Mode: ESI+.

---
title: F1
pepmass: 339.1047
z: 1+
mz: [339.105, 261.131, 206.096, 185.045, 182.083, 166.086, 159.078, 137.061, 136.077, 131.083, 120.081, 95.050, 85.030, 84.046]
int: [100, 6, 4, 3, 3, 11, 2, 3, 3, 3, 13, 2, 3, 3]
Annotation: Low-mass fragments fit 120.081 C8H10N+. Retention time: 0.6 min.

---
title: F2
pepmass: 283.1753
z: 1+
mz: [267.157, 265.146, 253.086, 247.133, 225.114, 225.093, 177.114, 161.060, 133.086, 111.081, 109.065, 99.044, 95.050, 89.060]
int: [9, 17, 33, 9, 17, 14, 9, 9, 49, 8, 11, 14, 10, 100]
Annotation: Likely Hexaethylene glycol, OCCOCCOCCOCCOCCOCCO (C12H26O7, [M+H]+). Estimated probability 0.79. Retention time: 1.7 min.
Peaks:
m/z 111.081 C7H11O+
m/z 109.065 C7H9O+
m/z 99.044 C5H7O2+
m/z 95.050 C6H7O+
m/z 89.060 C4H9O2+ from *CCOCCO
Possible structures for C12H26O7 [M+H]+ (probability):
Hexaethylene glycol, OCCOCCOCCOCCOCCOCCO 0.79
not listed 0.21

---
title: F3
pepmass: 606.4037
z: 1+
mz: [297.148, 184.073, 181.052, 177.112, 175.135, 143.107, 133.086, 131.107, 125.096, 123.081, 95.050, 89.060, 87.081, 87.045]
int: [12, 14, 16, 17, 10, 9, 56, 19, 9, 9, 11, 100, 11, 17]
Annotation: Low-mass fragments fit 143.107 C8H15O2+, 131.107 C7H15O2+, 125.096 C8H13O+, 123.081 C8H11O+, 95.050 C6H7O+, 89.060 C4H9O2+, 87.081 C5H11O+, 87.045 C4H7O2+. Retention time: 3.3 min.

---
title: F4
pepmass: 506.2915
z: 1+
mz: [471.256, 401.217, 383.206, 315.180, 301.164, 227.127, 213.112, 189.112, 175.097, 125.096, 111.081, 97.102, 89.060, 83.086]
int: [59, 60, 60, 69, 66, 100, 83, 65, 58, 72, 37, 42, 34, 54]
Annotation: Precursor loses H2O + NH3 to 471.256. Low-mass fragments fit 125.096 C8H13O+, 111.081 C7H11O+, 97.102 C7H13+, 89.060 C4H9O2+, 83.086 C6H11+. Retention time: 4.9 min.

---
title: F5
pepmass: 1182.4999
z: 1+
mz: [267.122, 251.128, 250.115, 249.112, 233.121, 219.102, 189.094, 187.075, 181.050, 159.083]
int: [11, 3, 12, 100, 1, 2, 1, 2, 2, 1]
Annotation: Tentatively Lyoniresinol 9'-glucoside, COc1cc(C2c3c(cc(OC)c(O)c3OC)CC(CO)C2COC2OC(CO)C(O)C(O)C2O)cc(OC)c1O or a related isomer (C28H38O13, [2M+NH4]+). Another ion of the same compound would help confirm this. Estimated probability 0.68. Retention time: 2.4 min.
Peaks:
m/z 267.122 C14H19O5+
m/z 249.112 C14H17O4+

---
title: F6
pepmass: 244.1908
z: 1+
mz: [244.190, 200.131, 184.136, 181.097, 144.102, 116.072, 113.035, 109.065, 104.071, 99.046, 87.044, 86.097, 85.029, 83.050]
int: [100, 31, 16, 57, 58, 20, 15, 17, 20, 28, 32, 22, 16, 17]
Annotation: Ion C13H26NO3+, likely [M+H]+ of C13H25NO3; structure open. Retention time: 0.6 min.

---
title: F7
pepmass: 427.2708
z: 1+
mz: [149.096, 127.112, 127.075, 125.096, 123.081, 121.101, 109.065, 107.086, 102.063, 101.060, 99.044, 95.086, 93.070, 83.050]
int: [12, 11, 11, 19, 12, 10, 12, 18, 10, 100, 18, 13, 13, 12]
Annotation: Low-mass fragments fit 149.096 C10H13O+, 127.112 C8H15O+, 127.075 C7H11O2+, 125.096 C8H13O+, 123.081 C8H11O+, 121.101 C9H13+, 109.065 C7H9O+, 107.086 C8H11+, 101.060 C5H9O2+, 99.044 C5H7O2+, 95.086 C7H11+, 93.070 C7H9+, 83.050 C5H7O+. Tentative formulas, best first: C24H35N4O3+ 0.24. Retention time: 4.0 min.

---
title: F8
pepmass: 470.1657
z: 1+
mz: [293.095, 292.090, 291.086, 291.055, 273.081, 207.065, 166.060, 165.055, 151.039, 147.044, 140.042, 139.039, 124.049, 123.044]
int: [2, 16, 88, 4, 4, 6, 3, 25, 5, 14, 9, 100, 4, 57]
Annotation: Tentatively Catechin 7-O-glucopyranoside, OCC1OC(Oc2cc(O)c3c(c2)OC(c2ccc(O)c(O)c2)C(O)C3)C(O)C(O)C1O or a related isomer (C21H24O11, [M+NH4]+). Estimated probability 0.53. Retention time: 1.5 min.
Peaks:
m/z 291.086 C15H15O6+
m/z 207.065 C11H11O4+
m/z 165.055 C9H9O3+
m/z 151.039 C8H7O3+
m/z 147.044 C9H7O2+
m/z 139.039 C7H7O3+
m/z 123.044 C7H7O2+
Possible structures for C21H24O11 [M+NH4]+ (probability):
Catechin 7-O-glucopyranoside, OCC1OC(Oc2cc(O)c3c(c2)OC(c2ccc(O)c(O)c2)C(O)C3)C(O)C(O)C1O 0.38
Catechin 3-O-glucose, OCC1OC(OC2Cc3c(O)cc(O)cc3OC2c2ccc(O)c(O)c2)C(O)C(O)C1O 0.11
Catechin-5-O-glucoside, OCC1OC(Oc2cc(O)cc3c2CC(O)C(c2ccc(O)c(O)c2)O3)C(O)C(O)C1O 0.10
Catechin 3'-glucoside, OCC1OC(Oc2cc(C3Oc4cc(O)cc(O)c4CC3O)ccc2O)C(O)C(O)C1O 0.04
Catechin 4'-O-glucopyranoside, OCC1OC(Oc2ccc(C3Oc4cc(O)cc(O)c4CC3O)cc2O)C(O)C(O)C1O 0.04
not listed 0.33

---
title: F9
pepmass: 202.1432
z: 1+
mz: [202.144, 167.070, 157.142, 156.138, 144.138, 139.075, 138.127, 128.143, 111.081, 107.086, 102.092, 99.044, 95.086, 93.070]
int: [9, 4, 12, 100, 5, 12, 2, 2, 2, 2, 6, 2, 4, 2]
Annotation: Ion C10H20NO3+, likely [M+H]+ of C10H19NO3; structure open. Class: Carboxylic acids and derivatives. Estimated probability 0.85. Retention time: 1.8 min.
Peaks:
m/z 202.144 C10H20NO3+ (precursor)
m/z 156.138 C9H18NO+
m/z 144.138 C8H18NO+
m/z 139.075 C8H11O2+
m/z 102.092 C5H12NO+
m/z 95.086 C7H11+

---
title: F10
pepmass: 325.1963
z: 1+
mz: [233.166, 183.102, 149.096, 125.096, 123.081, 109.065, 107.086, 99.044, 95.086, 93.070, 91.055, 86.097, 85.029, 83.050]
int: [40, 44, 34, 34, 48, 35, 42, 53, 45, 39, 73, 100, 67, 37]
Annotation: Low-mass fragments fit 149.096 C10H13O+, 125.096 C8H13O+, 123.081 C8H11O+, 109.065 C7H9O+, 107.086 C8H11+, 99.044 C5H7O2+, 95.086 C7H11+, 93.070 C7H9+, 91.055 C7H7+, 86.097 C5H12N+, 85.029 C4H5O2+, 83.050 C5H7O+. Tentative formulas, best first: C13H29N2O7+ 0.11. Retention time: 3.5 min.

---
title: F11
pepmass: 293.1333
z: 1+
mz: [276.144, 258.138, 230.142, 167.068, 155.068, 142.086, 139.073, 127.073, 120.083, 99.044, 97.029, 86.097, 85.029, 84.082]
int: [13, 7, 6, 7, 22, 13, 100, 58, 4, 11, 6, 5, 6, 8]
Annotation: Low-mass fragments fit 142.086 C7H12NO2+, 99.044 C5H7O2+, 97.029 C5H5O2+, 85.029 C4H5O2+. Retention time: 0.5 min.

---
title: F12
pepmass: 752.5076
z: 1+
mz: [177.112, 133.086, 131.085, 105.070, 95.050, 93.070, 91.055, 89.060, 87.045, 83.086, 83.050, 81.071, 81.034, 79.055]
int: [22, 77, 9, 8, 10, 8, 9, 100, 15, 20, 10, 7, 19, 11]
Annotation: Low-mass fragments fit 131.085 C10H11+, 105.070 C8H9+, 95.050 C6H7O+, 93.070 C7H9+, 91.055 C7H7+, 89.060 C4H9O2+, 87.045 C4H7O2+, 83.086 C6H11+, 83.050 C5H7O+, 81.071 C6H9+, 81.034 C5H5O+, 79.055 C6H7+. Retention time: 3.3 min.

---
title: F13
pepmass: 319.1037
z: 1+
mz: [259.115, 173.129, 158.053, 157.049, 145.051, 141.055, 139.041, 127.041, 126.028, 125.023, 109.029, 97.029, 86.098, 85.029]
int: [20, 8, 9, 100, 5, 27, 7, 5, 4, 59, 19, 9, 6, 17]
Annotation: Low-mass fragments fit 173.129 C8H17N2O2+, 141.055 C7H9O3+, 125.023 C6H5O3+, 109.029 C6H5O2+, 97.029 C5H5O2+, 85.029 C4H5O2+. Tentative formulas, best first: C14H15N4O5+ 0.50. Retention time: 0.6 min.

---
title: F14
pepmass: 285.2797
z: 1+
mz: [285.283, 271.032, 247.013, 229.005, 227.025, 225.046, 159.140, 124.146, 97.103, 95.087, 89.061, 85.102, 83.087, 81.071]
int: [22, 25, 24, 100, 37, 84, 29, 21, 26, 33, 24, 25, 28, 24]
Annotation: Tentative composition C18H37O2+. Some main peaks are unassigned, so the spectrum may be mixed. Retention time: 0.2 min.

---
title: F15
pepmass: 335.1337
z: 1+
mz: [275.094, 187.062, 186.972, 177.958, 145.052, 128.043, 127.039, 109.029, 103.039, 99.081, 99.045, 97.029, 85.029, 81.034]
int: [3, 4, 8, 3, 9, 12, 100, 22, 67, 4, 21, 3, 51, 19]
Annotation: Ion C14H23O9+, likely [M+H]+ of C14H22O9; structure open. Estimated probability 0.75. Retention time: 1.2 min.
Peaks:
m/z 127.039 C6H7O3+
m/z 109.029 C6H5O2+
m/z 103.039 C4H7O3+
m/z 99.045 C5H7O2+
m/z 85.029 C4H5O2+
m/z 81.034 C5H5O+

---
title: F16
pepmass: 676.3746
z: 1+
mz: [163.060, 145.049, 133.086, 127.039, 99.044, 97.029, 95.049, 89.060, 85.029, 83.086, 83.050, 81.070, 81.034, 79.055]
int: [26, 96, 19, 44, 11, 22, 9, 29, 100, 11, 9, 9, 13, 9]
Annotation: Tentative composition C29H58NO16+. Estimated probability 0.61. Retention time: 4.0 min.
Peaks:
m/z 163.060 C6H11O5+
m/z 145.049 C6H9O4+
m/z 127.039 C6H7O3+
m/z 99.044 C5H7O2+
m/z 97.029 C5H5O2+
m/z 95.049 C6H7O+
m/z 89.060 C4H9O2+
m/z 85.029 C4H5O2+
m/z 83.086 C6H11+
m/z 83.050 C5H7O+
m/z 81.070 C6H9+
m/z 81.034 C5H5O+
m/z 79.055 C6H7+

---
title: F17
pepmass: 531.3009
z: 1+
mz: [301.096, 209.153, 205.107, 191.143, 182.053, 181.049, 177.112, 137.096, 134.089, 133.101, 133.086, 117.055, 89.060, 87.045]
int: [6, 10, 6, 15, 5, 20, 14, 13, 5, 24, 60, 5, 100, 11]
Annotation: Ion C23H47O13+, likely [M+H]+ of C23H46O13; structure open. Estimated probability 0.90. Retention time: 2.7 min.
Peaks:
m/z 209.153 C13H21O2+
m/z 205.107 C9H17O5+
m/z 191.143 C13H19O+
m/z 181.049 C9H9O4+
m/z 177.112 C8H17O4+
m/z 137.096 C9H13O+
m/z 117.055 C5H9O3+
m/z 89.060 C4H9O2+
m/z 87.045 C4H7O2+
Possible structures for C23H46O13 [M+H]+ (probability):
O=C(O)CCOCCOCCOCCOCCOCCOCCOCCOCCOCCOCCO 0.10
COC(=O)COCCOCCOCCOCCOCCOCCOCCOCCOCCOCCO 0.05
not listed 0.85

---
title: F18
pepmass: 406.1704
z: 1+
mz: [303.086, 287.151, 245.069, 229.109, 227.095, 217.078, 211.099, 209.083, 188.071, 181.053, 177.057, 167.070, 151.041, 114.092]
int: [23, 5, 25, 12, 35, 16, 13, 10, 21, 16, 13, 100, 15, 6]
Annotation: Tentative composition C17H28NO10+. This scan alone may not settle the call. Estimated probability 0.84. Retention time: 1.1 min.
Peaks:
m/z 303.086 C16H15O6+
m/z 229.109 C14H15NO2+•
m/z 227.095 C14H13NO2+•
m/z 211.099 C14H13NO+•
m/z 188.071 C11H10NO2+
m/z 181.053 C12H7NO+•
m/z 177.057 C13H7N+•
m/z 167.070 C9H11O3+

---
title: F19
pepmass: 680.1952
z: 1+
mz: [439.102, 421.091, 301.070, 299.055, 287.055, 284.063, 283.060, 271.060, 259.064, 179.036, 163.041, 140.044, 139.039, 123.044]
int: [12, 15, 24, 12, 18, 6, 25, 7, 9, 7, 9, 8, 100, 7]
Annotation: Low-mass fragments fit 139.039 C7H7O3+, 123.044 C7H7O2+. Retention time: 1.6 min.

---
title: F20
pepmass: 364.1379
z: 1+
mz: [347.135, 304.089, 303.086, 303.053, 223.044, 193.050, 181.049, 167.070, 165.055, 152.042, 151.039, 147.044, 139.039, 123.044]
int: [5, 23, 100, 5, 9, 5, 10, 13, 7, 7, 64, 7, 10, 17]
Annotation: Tentative composition C18H22NO7+. Estimated probability 0.53. Retention time: 1.0 min.
Peaks:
m/z 303.086 C16H15O6+
m/z 193.050 C10H9O4+
m/z 181.049 C9H9O4+
m/z 167.070 C9H11O3+
m/z 165.055 C9H9O3+
m/z 151.039 C8H7O3+
m/z 147.044 C9H7O2+
m/z 139.039 C7H7O3+
m/z 123.044 C7H7O2+

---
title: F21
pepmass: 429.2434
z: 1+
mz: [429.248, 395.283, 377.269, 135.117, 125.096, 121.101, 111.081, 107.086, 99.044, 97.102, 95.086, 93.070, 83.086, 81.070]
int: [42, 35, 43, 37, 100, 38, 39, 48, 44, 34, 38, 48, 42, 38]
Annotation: Low-mass fragments fit 135.117 C10H15+, 125.096 C8H13O+, 121.101 C9H13+, 111.081 C7H11O+, 107.086 C8H11+, 99.044 C5H7O2+, 97.102 C7H13+, 95.086 C7H11+, 93.070 C7H9+, 83.086 C6H11+, 81.070 C6H9+. Tentative formulas, best first: C26H34FO4+ 0.22; C17H37N2O10+ 0.10. Retention time: 4.3 min.

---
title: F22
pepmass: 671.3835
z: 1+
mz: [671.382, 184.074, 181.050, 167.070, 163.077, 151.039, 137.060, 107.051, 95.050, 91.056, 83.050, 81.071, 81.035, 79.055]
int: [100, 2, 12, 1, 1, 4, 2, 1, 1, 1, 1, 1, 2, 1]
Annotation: Tentatively COCCOCCOCCOCCOCCOCCOCCOCCOCCOCCOCCOCCOCCOCCO (C29H60O15, [M+Na]+). Another ion of the same compound would help confirm this. Estimated probability 0.66. Retention time: 2.8 min.
Peaks:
m/z 671.382 C29H60NaO15+ (precursor)
m/z 184.074 C9H12O4+•
m/z 181.050 C9H9O4+
m/z 167.070 C9H11O3+
m/z 151.039 C8H7O3+
m/z 137.060 C8H9O2+
m/z 95.050 C6H7O+
m/z 79.055 C6H7+

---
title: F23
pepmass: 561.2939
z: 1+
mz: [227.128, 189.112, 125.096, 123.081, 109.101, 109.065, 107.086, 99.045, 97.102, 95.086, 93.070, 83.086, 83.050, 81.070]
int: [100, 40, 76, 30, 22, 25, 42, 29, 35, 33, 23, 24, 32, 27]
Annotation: Low-mass fragments fit 125.096 C8H13O+, 123.081 C8H11O+, 109.101 C8H13+, 109.065 C7H9O+, 107.086 C8H11+, 99.045 C5H7O2+, 97.102 C7H13+, 95.086 C7H11+, 93.070 C7H9+, 83.086 C6H11+, 83.050 C5H7O+, 81.070 C6H9+. Retention time: 4.5 min.

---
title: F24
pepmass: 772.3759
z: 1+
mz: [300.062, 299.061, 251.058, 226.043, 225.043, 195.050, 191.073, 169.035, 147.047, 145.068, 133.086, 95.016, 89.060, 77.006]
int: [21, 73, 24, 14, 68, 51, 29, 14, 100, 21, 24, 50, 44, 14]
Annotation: Low-mass fragments fit 89.060 C4H9O2+. Retention time: 4.6 min.

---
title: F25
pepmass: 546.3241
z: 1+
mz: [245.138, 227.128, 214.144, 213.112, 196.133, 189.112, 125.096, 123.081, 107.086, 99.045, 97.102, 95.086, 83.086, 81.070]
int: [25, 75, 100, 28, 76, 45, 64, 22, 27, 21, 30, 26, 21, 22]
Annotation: Tentative formulas, best first: C31H48NO5S+ 0.67; C25H49NNaO10+ 0.17. If C31H48NO5S+: peaks explained: 245.138 C12H21O5+, 227.128 C12H19O4+, 214.144 C11H20NO3+, 213.112 C11H17O4+, 196.133 C11H18NO2+, 189.112 C9H17O4+, 125.096 C8H13O+, 123.081 C8H11O+, 107.086 C8H11+, 99.045 C5H7O2+, 97.102 C7H13+, 95.086 C7H11+, 83.086 C6H11+, 81.070 C6H9+. Retention time: 4.5 min.

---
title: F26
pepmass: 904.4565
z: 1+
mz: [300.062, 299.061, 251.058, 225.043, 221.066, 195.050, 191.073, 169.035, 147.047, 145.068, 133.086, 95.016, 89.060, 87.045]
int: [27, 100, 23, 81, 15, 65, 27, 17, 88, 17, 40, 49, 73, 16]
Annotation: Low-mass fragments fit 89.060 C4H9O2+, 87.045 C4H7O2+. Retention time: 4.6 min.

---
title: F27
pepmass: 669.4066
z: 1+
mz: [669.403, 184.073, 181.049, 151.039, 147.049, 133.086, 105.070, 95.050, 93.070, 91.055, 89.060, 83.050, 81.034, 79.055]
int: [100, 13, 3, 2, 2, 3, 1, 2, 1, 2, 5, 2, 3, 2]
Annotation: Low-mass fragments fit 105.070 C8H9+, 95.050 C6H7O+, 93.070 C7H9+, 91.055 C7H7+, 89.060 C4H9O2+, 83.050 C5H7O+, 81.034 C5H5O+, 79.055 C6H7+. Retention time: 3.2 min.

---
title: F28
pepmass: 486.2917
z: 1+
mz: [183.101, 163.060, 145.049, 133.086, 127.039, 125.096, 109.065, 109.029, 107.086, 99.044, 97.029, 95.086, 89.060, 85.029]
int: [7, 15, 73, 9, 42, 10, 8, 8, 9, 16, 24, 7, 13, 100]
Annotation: Ion C21H44NO11+, likely [M+NH4]+ of C21H40O11; structure open. Estimated probability 0.82. Retention time: 3.6 min.
Peaks:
m/z 183.101 C10H15O3+
m/z 163.060 C6H11O5+
m/z 145.049 C6H9O4+
m/z 127.039 C6H7O3+
m/z 125.096 C8H13O+
m/z 109.065 C7H9O+
m/z 109.029 C6H5O2+
m/z 107.086 C8H11+
m/z 99.044 C5H7O2+
m/z 97.029 C5H5O2+
m/z 95.086 C7H11+
m/z 89.060 C4H9O2+
m/z 85.029 C4H5O2+

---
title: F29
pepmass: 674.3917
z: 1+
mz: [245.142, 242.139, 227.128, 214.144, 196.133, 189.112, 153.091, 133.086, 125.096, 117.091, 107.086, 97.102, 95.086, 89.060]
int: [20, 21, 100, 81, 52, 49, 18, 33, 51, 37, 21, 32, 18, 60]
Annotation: Low-mass fragments fit 125.096 C8H13O+, 117.091 C6H13O2+, 107.086 C8H11+, 97.102 C7H13+, 95.086 C7H11+, 89.060 C4H9O2+. Tentative formulas, best first: C37H56NO10+ 0.14. Retention time: 4.8 min.

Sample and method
Source given for the study: environmental samples
Instrument: Q-Exactive
Preparation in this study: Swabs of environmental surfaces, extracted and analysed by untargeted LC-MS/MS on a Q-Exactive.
Setting: human habitat
Material: environmental swab
Project: MS Human Habitat Group 2
